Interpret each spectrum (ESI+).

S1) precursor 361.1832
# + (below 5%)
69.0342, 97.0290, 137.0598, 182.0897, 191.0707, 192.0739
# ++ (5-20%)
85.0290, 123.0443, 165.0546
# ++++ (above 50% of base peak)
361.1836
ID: Low-mass fragments fit 123.0443 C7H7O2+, 97.0290 C5H5O2+, 85.0290 C4H5O2+. Collision energy 27.5.

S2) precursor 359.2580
# ++ (5-20%)
109.1015 [C8H13+], 177.0911 [C11H13O2+]
# +++ (20-50%)
81.0706 [C6H9+], 107.0859 [C8H11+], 121.0651 [C8H9O+], 125.0963 [C8H13O+], 219.1016 [C13H15O3+]
# ++++ (above 50% of base peak)
223.1329 [C13H19O3+], 237.1121, 359.2586 [C23H35O3+ precursor]
ID: Likely formula C23H34O3 ([M+H]+, ion C23H35O3+). Confidence 0.72. Collision energy 27.5.

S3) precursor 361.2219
# +++ (20-50%)
55.0551 [C4H7+], 93.0704 [C7H9+], 155.1066 [C9H15O2+]
# ++++ (above 50% of base peak)
67.0551 [C5H7+], 95.0861 [C7H11+], 97.1016 [C7H13+], 109.1016 [C8H13+], 125.0965 [C8H13O+], 137.0961 [C9H13O+], 189.1122 [C9H17O4+]
ID: Ion formula probably C18H33O7+. Confidence 0.83. Collision energy 27.5.

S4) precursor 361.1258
# ++ (5-20%)
69.0343 [C4H5O+], 81.0342 [C5H5O+], 111.0446 [C6H7O2+], 139.0391 [C7H7O3+], 181.0857 [C10H13O3+], 311.0549
# +++ (20-50%)
69.1015, 85.0290 [C4H5O2+], 343.0805
# ++++ (above 50% of base peak)
137.0598 [C8H9O2+]
ID: Ion formula probably C17H22NaO7+. Confidence 0.54. Collision energy 27.5.
Candidates for C17H22O7 [M+Na]+, with the chance of each: 0.15 15-Acetyldeoxynivalenol, CC(=O)OCC12C(C=C(C)C(=O)C1O)OC1C(O)CC2(C)C12CO2; 0.85 something else

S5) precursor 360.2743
# +++ (20-50%)
151.0394 [C8H7O3+], 173.1173 [C9H17O3+], 223.0954
# ++++ (above 50% of base peak)
67.0550 [C5H7+], 79.0549 [C6H7+], 93.0705 [C7H9+], 107.0859 [C8H11+], 109.1016 [C8H13+], 205.0860, 343.1893
ID: Ion formula probably C19H38NO5+. Confidence 0.81. Collision energy 27.5.

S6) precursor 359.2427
# ++ (5-20%)
93.0706 [C7H9+]
# +++ (20-50%)
67.0551 [C5H7+], 81.0706 [C6H9+], 95.0861 [C7H11+], 109.1015 [C8H13+], 235.0964, 283.0597, 327.0857
# ++++ (above 50% of base peak)
151.0391 [C8H7O3+], 341.1021
ID: Ion formula probably C19H35O6+. Confidence 0.73. Collision energy 27.5.

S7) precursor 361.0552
# ++ (5-20%)
244.0358, 257.0080, 285.0033, 300.0258 [C15H8O7+•], 303.0133, 329.0286 [C16H9O8+ loss of CH4O], 331.0081
# +++ (20-50%)
328.0211, 346.0316 [C16H10O9+•]
# ++++ (above 50% of base peak)
361.0547 [C17H13O9+ precursor]
ID: [M+H]+ of C17H12O9; a weak lead is COc1cc2c(=O)oc3c(O)c(OC)c(OC)c4c(=O)oc(c1O)c2c34 or something close to it. Confidence 0.50. Collision energy 27.5.

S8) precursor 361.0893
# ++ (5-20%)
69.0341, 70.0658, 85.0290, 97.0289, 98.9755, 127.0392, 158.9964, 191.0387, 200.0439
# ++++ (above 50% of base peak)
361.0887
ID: Low-mass fragments fit 127.0392 C6H7O3+, 97.0289 C5H5O2+, 85.0290 C4H5O2+, 70.0658 C4H8N+, 69.0341 C4H5O+. Often a marker: 70.0658 (proline immonium); isomers are possible. Collision energy 27.5.

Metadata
Source given for the study: Callistemon rigidus
Acquired on: Q Exactive
Dataset: Reference metabolome of Callistemon rigidus, several tissues, redundant spectra removed
